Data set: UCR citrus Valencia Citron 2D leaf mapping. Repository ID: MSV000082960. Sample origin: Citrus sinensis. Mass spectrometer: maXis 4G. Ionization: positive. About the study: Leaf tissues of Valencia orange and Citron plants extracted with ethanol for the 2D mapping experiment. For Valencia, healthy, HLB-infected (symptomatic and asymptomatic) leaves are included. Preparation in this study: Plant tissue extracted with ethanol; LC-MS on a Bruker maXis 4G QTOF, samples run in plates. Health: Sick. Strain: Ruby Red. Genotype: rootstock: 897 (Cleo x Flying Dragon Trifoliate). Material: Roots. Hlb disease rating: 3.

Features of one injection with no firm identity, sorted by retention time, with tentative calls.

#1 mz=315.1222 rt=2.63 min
W [<10%] at m/z 219.079 [C16H11O+] 187.001 223.008 293.001 293.933 268.986 268.915 175.041 151.065 219.015 255.035.
M [10-30%] at m/z 105.034 [C7H5O+] 77.034.
VS [>70%] at m/z 149.059 [C9H9O2+].
Assignment: [M+H]+ of C18H18O5; probably Diethylene glycol dibenzoate, O=C(OCCOCCOC(=O)c1ccccc1)c1ccccc1 or a near isomer.
Structure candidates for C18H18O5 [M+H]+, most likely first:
  Diethylene glycol dibenzoate, O=C(OCCOCCOC(=O)c1ccccc1)c1ccccc1 43%
  something else 57%

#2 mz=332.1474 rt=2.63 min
W [<10%] at m/z 223.042 298.070 319.109 206.998 288.929 232.049 308.064 200.041 229.092 169.031 178.889.
M [10-30%] at m/z 307.076 289.070.
VS [>70%] at m/z 149.060 [C9H9O2+].
Assignment: Likely Diethylene glycol dibenzoate, O=C(OCCOCCOC(=O)c1ccccc1)c1ccccc1 (C18H18O5, [M+NH4]+). A better scan would help confirm this.
Structure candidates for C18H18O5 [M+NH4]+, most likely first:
  Diethylene glycol dibenzoate, O=C(OCCOCCOC(=O)c1ccccc1)c1ccccc1 79%
  something else 21%

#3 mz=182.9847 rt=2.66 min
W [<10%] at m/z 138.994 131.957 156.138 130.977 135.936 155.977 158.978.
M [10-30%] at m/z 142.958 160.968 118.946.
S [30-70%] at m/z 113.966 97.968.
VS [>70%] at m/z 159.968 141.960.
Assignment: Likely inorganic or metal-containing ion.

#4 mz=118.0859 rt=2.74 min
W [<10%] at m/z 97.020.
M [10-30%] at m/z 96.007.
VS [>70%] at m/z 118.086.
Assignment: Best ion formula, uncertain: C5H12NO2+. A better scan would help confirm this.

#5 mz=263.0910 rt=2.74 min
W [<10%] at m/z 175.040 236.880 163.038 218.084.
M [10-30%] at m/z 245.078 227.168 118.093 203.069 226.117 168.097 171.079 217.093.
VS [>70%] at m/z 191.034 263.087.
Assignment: Mass differences fit C2H4O2 to 203.069. Formula candidates: C14H15O5+ 0.93. Top candidate: [M+H]+ of C14H14O5. Assuming C14H15O5+: assigned ions: 203.069 C12H11O3+, 191.034 C10H7O4+, 175.040 C10H7O3+, 171.079 C12H11O+, 163.038 C9H7O3+. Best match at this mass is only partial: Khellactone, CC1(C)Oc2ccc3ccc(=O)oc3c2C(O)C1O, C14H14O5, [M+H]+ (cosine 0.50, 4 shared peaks).

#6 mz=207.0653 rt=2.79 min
W [<10%] at m/z 176.041 135.044 [C8H7O2+] 91.049 148.048 157.041 192.041 180.076 181.102 129.035 [C9H5O+] 184.974.
M [10-30%] at m/z 147.045 [C9H7O2+] 119.050 [C8H7O+].
S [30-70%] at m/z 175.038 [C10H7O3+].
VS [>70%] at m/z 207.066 [precursor].
Assignment: Tentatively Sinapic acid, COc1cc(C=CC(=O)O)cc(OC)c1O (C11H12O5, [M+H-H2O]+). A better scan would help confirm this.
Structure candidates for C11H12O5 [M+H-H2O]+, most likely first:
  Sinapic acid, COc1cc(C=CC(=O)O)cc(OC)c1O 61%
  something else 39%

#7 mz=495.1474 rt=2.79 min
W [<10%] at m/z 410.105 175.044 411.116 147.044 [C9H7O2+] 248.104 469.096 175.107 351.112 369.149.
M [10-30%] at m/z 207.065 [C11H11O4+] 247.098 [C14H15O4+] 208.069.
S [30-70%] at m/z 409.110.
VS [>70%] at m/z 495.149 [precursor].
Assignment: Best ion formula, uncertain: C21H28NaO12+.
Structure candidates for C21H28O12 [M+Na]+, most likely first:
  COc1cc(C=CC(=O)OCC2OC(OC(C)(C)C(=O)O)C(O)C(O)C2O)cc(OC)c1O 19%
  something else 81%

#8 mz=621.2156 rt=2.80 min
W [<10%] at m/z 413.978 231.065 [C13H11O4+] 487.160 [C25H27O10+].
M [10-30%] at m/z 177.054 [C10H9O3+] 517.170 [C26H29O11+] 337.111 [C13H21O10+] 356.123 305.082 [C19H13O4+] 175.036 137.057 293.082 [C18H13O4+].
S [30-70%] at m/z 201.054 [C12H9O3+] 325.106 [C19H17O5+].
VS [>70%] at m/z 355.117 [C20H19O6+].
Assignment: [M+H]+ of C30H36O14; a weak lead is COc1cc(C2Oc3c(OC)cc(C=CC(=O)OCC4OC(OC(C)(C)C(=O)O)C(O)C(O)C4O)cc3C2CO)ccc1O or something close to it. Likely class: 2-arylbenzofuran flavonoids.
Structure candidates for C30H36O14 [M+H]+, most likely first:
  COc1cc(C2Oc3c(OC)cc(C=CC(=O)OCC4OC(OC(C)(C)C(=O)O)C(O)C(O)C4O)cc3C2CO)ccc1O 55%
  something else 45%

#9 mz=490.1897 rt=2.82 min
W [<10%] at m/z 247.099 409.118 337.099 439.126 351.109 355.134 229.088 338.042 393.133 388.657 157.041.
M [10-30%] at m/z 175.042 369.110.
VS [>70%] at m/z 207.067 [C11H11O4+].
Assignment: C21H32NO12+; most likely C21H28O12 as [M+NH4]+. No structure assigned. A better scan would help confirm this.
Structure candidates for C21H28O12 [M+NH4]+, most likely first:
  COc1cc(C=CC(=O)OCC2OC(OC(C)(C)C(=O)O)C(O)C(O)C2O)cc(OC)c1O 15%
  something else 85%

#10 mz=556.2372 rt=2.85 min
W [<10%] at m/z 394.160 176.037 341.142 [C13H25O10+] 393.114 463.156 [C23H27O10+] 377.155 253.088 289.036 [C14H9O7+] 169.088.
M [10-30%] at m/z 232.104 554.154.
S [30-70%] at m/z 393.154 [C20H25O8+] 175.039 [C10H7O3+].
VS [>70%] at m/z 231.102 [C14H15O3+].
Assignment: C26H38NO12+; most likely C26H34O12 as [M+NH4]+. No structure assigned.
Structure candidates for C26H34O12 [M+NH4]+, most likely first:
  CC(C)=CCc1c(OC2OC(COC3OC(C)C(O)C(O)C3O)C(O)C(O)C2O)ccc2ccc(=O)oc12 (in silico) 15%
  CC(C)=CCc1cc2ccc(=O)oc2cc1OC1OC(COC2OC(C)C(O)C(O)C2O)C(O)C(O)C1O (in silico) 5%
  something else 80%

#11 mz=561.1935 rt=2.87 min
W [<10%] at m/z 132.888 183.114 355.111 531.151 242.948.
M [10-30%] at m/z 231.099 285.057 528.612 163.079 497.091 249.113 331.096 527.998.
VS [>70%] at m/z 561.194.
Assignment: Best ion formula, uncertain: C26H34NaO12+.

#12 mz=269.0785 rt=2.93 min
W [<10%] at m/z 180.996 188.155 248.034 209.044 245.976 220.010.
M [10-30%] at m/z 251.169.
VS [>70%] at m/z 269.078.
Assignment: Best ion formula, uncertain: C14H14NaO4+. This ion alone may not settle the call.

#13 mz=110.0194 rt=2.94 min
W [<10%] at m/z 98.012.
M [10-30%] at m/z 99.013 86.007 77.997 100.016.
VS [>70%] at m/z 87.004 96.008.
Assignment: Likely magnesium adduct ion: MgC2H7O2Na+.

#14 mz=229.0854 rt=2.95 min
W [<10%] at m/z 204.969 187.039 [C11H7O3+] 186.960 201.052 131.050 [C9H7O+] 108.997 127.027 159.043 [C10H7O2+] 207.143 186.105 173.055.
M [10-30%] at m/z 189.054 [C11H9O3+] 175.038 [C10H7O3+].
VS [>70%] at m/z 229.086 [precursor].
Assignment: C14H13O3+; most likely C14H12O3 as [M+H]+. No structure assigned. Likely class: Coumarins and derivatives.

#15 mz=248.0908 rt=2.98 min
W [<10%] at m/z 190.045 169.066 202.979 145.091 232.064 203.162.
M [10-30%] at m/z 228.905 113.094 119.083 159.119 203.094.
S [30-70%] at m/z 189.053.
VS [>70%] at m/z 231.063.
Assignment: Composition C13H14NO4+; not identified further. This ion alone may not settle the call.
